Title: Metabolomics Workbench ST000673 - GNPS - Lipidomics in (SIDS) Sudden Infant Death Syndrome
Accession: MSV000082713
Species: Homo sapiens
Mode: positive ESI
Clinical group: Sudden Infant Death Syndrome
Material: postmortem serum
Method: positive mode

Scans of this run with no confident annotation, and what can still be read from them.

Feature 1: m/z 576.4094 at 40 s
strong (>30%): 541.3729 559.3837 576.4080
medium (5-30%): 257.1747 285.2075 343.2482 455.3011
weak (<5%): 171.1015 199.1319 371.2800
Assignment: Neutral losses: NH3 to 559.3837, H2O + NH3 to 541.3729.

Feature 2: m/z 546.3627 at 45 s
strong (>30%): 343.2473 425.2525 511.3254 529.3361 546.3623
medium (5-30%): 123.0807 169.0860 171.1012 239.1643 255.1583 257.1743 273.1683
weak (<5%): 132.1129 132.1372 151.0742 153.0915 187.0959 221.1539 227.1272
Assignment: Neutral losses: NH3 to 529.3361, H2O + NH3 to 511.3254. Small ions: 123.0807 C8H11O+.

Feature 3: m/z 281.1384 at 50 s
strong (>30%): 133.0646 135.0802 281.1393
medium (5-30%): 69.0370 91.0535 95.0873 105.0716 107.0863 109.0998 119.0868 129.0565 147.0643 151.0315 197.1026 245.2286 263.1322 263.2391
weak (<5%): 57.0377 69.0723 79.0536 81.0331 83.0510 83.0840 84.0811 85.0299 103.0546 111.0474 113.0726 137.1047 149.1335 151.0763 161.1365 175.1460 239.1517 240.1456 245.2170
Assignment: Tentative composition C15H21O5+. Another ion of the same compound would help confirm this.
Peak assignments: m/z 91.0535 C7H7+; m/z 107.0863 C8H11+; m/z 133.0646 C9H9O+; m/z 135.0802 C9H11O+; m/z 151.0763 C9H11O2+; m/z 281.1393 C15H21O5+ precursor

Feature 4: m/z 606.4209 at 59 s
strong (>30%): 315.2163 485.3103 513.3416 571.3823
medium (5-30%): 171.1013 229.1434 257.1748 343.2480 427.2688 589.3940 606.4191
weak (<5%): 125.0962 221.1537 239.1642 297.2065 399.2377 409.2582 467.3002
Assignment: Likely formula C31H56O10 ([M+NH4]+, ion C31H60NO10+).
Peak assignments: m/z 171.1013 C9H15O3+; m/z 229.1434 C12H21O4+; m/z 257.1748 C14H25O4+; m/z 315.2163 C17H31O5+; m/z 343.2480 C19H35O5+; m/z 513.3416 C28H49O8+ (C3H11NO2 lost); m/z 571.3823 C31H55O9+ (H2O + NH3 lost); m/z 589.3940 C31H57O10+ (NH3 lost); m/z 606.4191 C31H60NO10+ precursor

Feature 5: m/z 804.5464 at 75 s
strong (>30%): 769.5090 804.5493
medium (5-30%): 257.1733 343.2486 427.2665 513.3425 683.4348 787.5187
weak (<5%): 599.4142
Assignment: Neutral losses: NH3 to 787.5187, H2O + NH3 to 769.5090.

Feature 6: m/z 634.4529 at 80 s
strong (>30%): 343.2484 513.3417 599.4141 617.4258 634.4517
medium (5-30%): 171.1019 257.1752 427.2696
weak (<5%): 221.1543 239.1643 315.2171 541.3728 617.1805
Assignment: Likely formula C33H60O10 ([M+NH4]+, ion C33H64NO10+).
Ranked candidates for C33H60O10 [M+NH4]+: CC(C)(CO)COC(=O)CCCCCCCC(=O)OCC(C)(C)COC(=O)CCCCCCCC(=O)OCC(C)(C)CO (in silico): 0.17; not listed: 0.83
Peak assignments: m/z 171.1019 C9H15O3+; m/z 257.1752 C14H25O4+; m/z 343.2484 C19H35O5+; m/z 599.4141 C33H59O9+ (H2O + NH3 lost); m/z 617.4258 C33H61O10+ (NH3 lost); m/z 634.4517 C33H64NO10+ precursor

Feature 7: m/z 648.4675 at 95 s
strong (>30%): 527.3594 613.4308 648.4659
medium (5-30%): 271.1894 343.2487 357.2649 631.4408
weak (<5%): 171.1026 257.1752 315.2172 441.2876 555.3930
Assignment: Neutral losses: NH3 to 631.4408, H2O + NH3 to 613.4308.

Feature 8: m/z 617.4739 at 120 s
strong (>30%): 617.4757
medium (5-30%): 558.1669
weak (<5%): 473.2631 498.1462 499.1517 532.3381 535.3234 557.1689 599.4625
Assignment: Tentative composition C36H66NaO6+. Another ion of the same compound would help confirm this.

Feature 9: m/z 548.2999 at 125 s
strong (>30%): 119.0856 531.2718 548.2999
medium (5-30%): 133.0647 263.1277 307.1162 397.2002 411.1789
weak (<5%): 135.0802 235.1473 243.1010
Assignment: Likely formula C33H38O6 ([M+NH4]+, ion C33H42NO6+).
Peak assignments: m/z 119.0856 C9H11+; m/z 133.0647 C9H9O+; m/z 235.1473 C18H19+; m/z 263.1277 C15H19O4+; m/z 307.1162 C16H19O6+; m/z 397.2002 C24H29O5+; m/z 411.1789 C24H27O6+; m/z 531.2718 C33H39O6+ (NH3 lost); m/z 548.2999 C33H42NO6+ precursor

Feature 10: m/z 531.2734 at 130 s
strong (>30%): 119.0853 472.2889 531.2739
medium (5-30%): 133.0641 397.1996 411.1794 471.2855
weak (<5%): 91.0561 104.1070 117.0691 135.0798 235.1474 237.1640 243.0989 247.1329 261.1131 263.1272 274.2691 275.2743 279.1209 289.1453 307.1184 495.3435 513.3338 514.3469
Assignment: Tentative composition C33H39O6+. Another ion of the same compound would help confirm this.
Peak assignments: m/z 119.0853 C9H11+; m/z 133.0641 C9H9O+; m/z 235.1474 C18H19+; m/z 263.1272 C15H19O4+; m/z 307.1184 C16H19O6+; m/z 397.1996 C24H29O5+; m/z 411.1794 C24H27O6+; m/z 531.2739 C33H39O6+ precursor

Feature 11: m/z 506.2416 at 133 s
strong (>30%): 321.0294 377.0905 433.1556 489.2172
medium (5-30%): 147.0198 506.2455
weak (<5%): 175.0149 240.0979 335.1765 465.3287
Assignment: Likely formula C23H38O7P2 ([M+NH4]+, ion C23H42NO7P2+).
Ranked candidates for C23H38O7P2 [M+NH4]+: CC(C)(C)c1cc(C(C)(C)C)c(OP2OCC3(CO2)COP(=O)(O)OC3)c(C(C)(C)C)c1 (in silico): 0.18; not listed: 0.82
Peak assignments: m/z 147.0198 C5H8O3P+; m/z 321.0294 C11H15O7P2+; m/z 377.0905 C15H23O7P2+; m/z 433.1556 C19H31O7P2+ (C4H11N lost); m/z 489.2172 C23H39O7P2+ (NH3 lost); m/z 506.2455 C23H42NO7P2+ precursor

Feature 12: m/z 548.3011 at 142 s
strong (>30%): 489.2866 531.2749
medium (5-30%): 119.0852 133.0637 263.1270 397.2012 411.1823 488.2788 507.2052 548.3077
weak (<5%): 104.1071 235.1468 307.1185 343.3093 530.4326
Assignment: Tentative composition C33H42NO6+. A better scan would help confirm this.
Peak assignments: m/z 119.0852 C9H11+; m/z 263.1270 C15H19O4+; m/z 307.1185 C16H19O6+; m/z 397.2012 C24H29O5+; m/z 411.1823 C24H27O6+; m/z 488.2788 C31H38NO4+ (C2H4O2 lost); m/z 489.2866 C31H39NO4+•; m/z 531.2749 C33H39O6+ (NH3 lost)

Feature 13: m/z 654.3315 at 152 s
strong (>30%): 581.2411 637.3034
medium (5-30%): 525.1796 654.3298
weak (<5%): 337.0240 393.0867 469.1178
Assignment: Likely formula C33H50O8P2 ([M+NH4]+, ion C33H54NO8P2+).
Ranked candidates for C33H50O8P2 [M+NH4]+: CC(C)(C)c1ccc(OP2(=O)OCC3(CO2)COP(=O)(Oc2ccc(C(C)(C)C)cc2C(C)(C)C)OC3)c(C(C)(C)C)c1: 0.60; not listed: 0.40
Peak assignments: m/z 393.0867 C15H23O8P2+; m/z 525.1796 C25H35O8P2+; m/z 581.2411 C29H43O8P2+ (C4H11N lost); m/z 637.3034 C33H51O8P2+ (NH3 lost); m/z 654.3298 C33H54NO8P2+ precursor

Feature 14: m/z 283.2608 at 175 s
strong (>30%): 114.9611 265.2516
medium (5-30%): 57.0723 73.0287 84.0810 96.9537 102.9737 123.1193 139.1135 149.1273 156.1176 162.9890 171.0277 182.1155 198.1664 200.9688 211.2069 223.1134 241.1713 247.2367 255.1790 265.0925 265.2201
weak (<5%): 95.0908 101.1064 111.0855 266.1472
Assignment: Neutral losses: H2O to 265.2516. Small ions: 73.0287 C3H5O2+.

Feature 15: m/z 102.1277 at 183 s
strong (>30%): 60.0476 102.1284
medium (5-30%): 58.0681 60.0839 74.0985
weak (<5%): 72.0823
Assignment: Tentative composition C6H16N+.

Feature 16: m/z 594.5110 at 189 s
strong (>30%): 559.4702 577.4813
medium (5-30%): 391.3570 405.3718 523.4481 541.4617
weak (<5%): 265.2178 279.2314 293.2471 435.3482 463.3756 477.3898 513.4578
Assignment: Likely formula C36H64O5 ([M+NH4]+, ion C36H68NO5+).
Peak assignments: m/z 391.3570 C26H47O2+; m/z 405.3718 C27H49O2+; m/z 541.4617 C36H61O3+ (2 H2O + NH3 lost); m/z 559.4702 C36H63O4+ (H2O + NH3 lost); m/z 577.4813 C36H65O5+ (NH3 lost)
